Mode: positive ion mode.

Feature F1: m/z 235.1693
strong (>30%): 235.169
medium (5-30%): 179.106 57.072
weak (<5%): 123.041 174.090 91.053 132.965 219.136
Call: Composition C15H23O2+; not identified further. This scan alone may not settle the call. It comes off at 2.4 min.

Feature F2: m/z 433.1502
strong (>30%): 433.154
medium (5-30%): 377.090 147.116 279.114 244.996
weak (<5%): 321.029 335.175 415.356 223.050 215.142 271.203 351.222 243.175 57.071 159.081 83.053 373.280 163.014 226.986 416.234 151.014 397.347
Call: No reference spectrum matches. No formula scored well. Precursor loses H3PO4 to 335.175. Small ions: 147.116 C11H15+. It comes off at 2.1 min.

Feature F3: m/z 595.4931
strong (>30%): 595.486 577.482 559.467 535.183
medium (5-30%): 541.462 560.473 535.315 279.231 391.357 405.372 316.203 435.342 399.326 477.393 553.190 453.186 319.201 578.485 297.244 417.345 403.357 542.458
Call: Likely formula C36H66O6 ([M+H]+, ion C36H67O6+). (p = 0.76). It comes off at 2.3 min.
Fragment ions: 279.231 = C18H31O2+; 297.244 = C18H33O3+; 316.203 = C20H28O3+•; 391.357 = C26H47O2+; 403.357 = C27H47O2+; 405.372 = C27H49O2+; 477.393 = C30H53O4+; 541.462 = C36H61O3+ (3 H2O lost); 577.482 = C36H65O5+ (H2O lost); 595.486 = precursor

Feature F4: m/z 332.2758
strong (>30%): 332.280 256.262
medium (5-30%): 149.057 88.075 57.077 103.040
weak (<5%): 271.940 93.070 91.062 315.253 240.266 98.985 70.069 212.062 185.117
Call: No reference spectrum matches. No formula scored well. Small ions: 93.070 C7H9+, 88.075 C4H10NO+. It comes off at 2.1 min.

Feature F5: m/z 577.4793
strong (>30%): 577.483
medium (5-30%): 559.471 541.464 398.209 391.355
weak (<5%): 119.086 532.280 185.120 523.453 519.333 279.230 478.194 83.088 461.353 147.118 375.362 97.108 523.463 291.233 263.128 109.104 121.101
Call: Ion formula probably C36H65O5+. (p = 0.80). It comes off at 2.1 min.
Fragment ions: 119.086 = C9H11+; 121.101 = C9H13+; 263.128 = C15H19O4+; 279.230 = C18H31O2+; 291.233 = C19H31O2+; 375.362 = C26H47O+; 391.355 = C26H47O2+; 523.453 = C36H59O2+ (3 H2O lost); 541.464 = C36H61O3+ (2 H2O lost); 559.471 = C36H63O4+ (H2O lost); 577.483 = precursor

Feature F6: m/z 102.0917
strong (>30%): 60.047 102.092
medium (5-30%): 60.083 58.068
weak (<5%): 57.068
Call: Ion formula probably C5H12NO+. It comes off at 2.2 min.

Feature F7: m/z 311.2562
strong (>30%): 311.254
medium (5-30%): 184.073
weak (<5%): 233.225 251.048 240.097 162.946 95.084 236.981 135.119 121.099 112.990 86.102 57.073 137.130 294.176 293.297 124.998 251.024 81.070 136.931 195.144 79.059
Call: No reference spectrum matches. No formula scored well. Small ions: 81.070 C6H9+. It comes off at 2.4 min.

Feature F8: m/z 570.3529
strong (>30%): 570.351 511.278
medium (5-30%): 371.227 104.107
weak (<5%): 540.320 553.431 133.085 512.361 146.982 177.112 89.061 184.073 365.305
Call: Likely formula C28H54NO7P ([M+Na]+, ion C28H54NNaO7P+). Likely class: Glycerophospholipids. (p = 0.96). It comes off at 2.0 min.
Fragment ions: 104.107 = C5H14NO+; 146.982 = C2H5NaO4P+; 511.278 = C25H45NaO7P+ (C3H9N lost); 570.351 = precursor

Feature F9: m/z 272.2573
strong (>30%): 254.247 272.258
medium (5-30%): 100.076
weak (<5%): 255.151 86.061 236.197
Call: Likely formula C16H33NO2 ([M+H]+, ion C16H34NO2+). (p = 0.79). It comes off at 2.0 min.
Candidates for C16H33NO2 [M+H]+, with the chance of each: 0.11 CCCCCCCCCCCCN1CCOC(O)C1 (in silico); 0.89 something else
Fragment ions: 100.076 = C5H10NO+; 254.247 = C16H32NO+ (H2O lost); 272.258 = precursor

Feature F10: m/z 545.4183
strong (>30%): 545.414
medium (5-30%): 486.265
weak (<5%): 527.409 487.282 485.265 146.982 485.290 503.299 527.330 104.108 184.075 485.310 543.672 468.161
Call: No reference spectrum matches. No formula scored well. Precursor loses H2O to 527.409. Small ions: 104.108 C5H14NO+. It comes off at 2.2 min.

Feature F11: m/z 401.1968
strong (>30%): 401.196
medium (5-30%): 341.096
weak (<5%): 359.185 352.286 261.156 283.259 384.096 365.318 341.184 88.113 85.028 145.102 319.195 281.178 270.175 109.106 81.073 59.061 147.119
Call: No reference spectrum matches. No formula scored well. Precursor loses C2H2O to 359.185. Small ions: 145.102 C11H13+, 85.028 C4H5O2+, 59.061 C2H7N2+. It comes off at 2.0 min.

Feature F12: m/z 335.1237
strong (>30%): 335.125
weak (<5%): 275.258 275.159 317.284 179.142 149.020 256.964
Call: Composition C19H20NaO4+; not identified further. Another ion of the same compound would help confirm this. It comes off at 2.0 min.

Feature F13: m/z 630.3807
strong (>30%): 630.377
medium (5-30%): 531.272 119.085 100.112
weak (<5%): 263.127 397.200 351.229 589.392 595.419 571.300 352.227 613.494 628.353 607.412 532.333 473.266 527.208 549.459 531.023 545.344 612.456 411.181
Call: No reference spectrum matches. No formula scored well. Small ions: 119.085 C9H11+, 100.112 C6H14N+. It comes off at 2.2 min.

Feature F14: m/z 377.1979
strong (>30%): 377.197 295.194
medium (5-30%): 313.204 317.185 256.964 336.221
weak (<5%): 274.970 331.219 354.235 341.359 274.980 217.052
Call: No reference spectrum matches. Formula candidates: C20H30N2O3P+ (score 0.17, explains 56%). It comes off at 2.3 min.

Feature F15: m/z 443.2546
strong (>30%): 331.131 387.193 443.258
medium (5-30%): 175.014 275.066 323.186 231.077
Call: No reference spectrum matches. Formula candidates: C23H40O6P+ (score 0.69, explains 85%); C25H35N2O5+ (score 0.19, explains 91%). Top candidate: [M+H]+ of C23H39O6P. Under C23H40O6P+: fragments: 387.193 C19H32O6P+, 331.131 C15H24O6P+, 231.077 C10H16O4P+, 175.014 C6H8O4P+. Precursor loses C4H8 to 387.193. It comes off at 2.0 min.

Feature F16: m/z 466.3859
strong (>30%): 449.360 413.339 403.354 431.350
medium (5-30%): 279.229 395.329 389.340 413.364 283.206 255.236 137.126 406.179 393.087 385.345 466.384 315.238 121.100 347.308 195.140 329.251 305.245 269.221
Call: A weak lead: FA 28:4;O2, C28H48O4, [M+NH4]+. (p = 0.57). It comes off at 2.0 min.
Fragment ions: 385.345 = C27H45O+ (CH7NO3 lost); 389.340 = C26H45O2+ (C2H7NO2 lost); 395.329 = C28H43O+ (H9NO3 lost); 403.354 = C27H47O2+ (CH5NO2 lost); 413.339 = C28H45O2+ (2 H2O + NH3 lost); 413.364 = C25H49O4+ (C3H3N lost); 431.350 = C28H47O3+ (H2O + NH3 lost); 449.360 = C28H49O4+ (NH3 lost); 466.384 = precursor

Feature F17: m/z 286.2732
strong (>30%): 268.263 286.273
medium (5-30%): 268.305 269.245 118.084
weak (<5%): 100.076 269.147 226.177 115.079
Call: Likely formula C17H35NO2 ([M+H]+, ion C17H36NO2+). This scan alone may not settle the call. (p = 0.81). It comes off at 2.3 min.
Fragment ions: 100.076 = C5H10NO+; 268.263 = C17H34NO+ (H2O lost); 269.245 = C17H33O2+ (NH3 lost); 286.273 = precursor

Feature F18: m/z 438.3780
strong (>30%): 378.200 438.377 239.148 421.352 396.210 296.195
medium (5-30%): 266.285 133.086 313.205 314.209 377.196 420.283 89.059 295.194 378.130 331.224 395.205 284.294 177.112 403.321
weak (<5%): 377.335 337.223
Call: Composition C23H52NO6+; not identified further. This scan alone may not settle the call. It comes off at 2.2 min.

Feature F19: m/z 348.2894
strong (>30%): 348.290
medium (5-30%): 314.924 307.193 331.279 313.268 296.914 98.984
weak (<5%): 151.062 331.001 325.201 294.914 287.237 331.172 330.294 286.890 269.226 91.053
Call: Ion formula probably C22H38NO2+. It comes off at 2.0 min.

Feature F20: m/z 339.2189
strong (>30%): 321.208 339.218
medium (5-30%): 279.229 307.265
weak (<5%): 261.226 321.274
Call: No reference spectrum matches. Formula candidates: C17H31N4OS+ (score 0.22, explains 57%). Precursor loses H2O to 321.208. It comes off at 2.5 min.

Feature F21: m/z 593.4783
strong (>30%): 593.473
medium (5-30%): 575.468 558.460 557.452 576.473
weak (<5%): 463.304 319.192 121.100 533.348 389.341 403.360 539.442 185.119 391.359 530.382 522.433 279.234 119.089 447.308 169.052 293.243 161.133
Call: Composition C36H65O6+; not identified further. This scan alone may not settle the call. It comes off at 2.4 min.

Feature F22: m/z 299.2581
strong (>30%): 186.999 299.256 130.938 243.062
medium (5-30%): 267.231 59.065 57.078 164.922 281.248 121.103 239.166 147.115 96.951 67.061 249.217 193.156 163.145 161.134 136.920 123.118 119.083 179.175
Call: Composition C18H35O3+; not identified further. This scan alone may not settle the call. It comes off at 2.2 min.

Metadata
Organism: Homo sapiens
Preparation in this study: Serum lipid extraction.
This injection: method: LC-QTOF positive mode; clinical group: secondary progressive multiple sclerosis; material: serum
Title: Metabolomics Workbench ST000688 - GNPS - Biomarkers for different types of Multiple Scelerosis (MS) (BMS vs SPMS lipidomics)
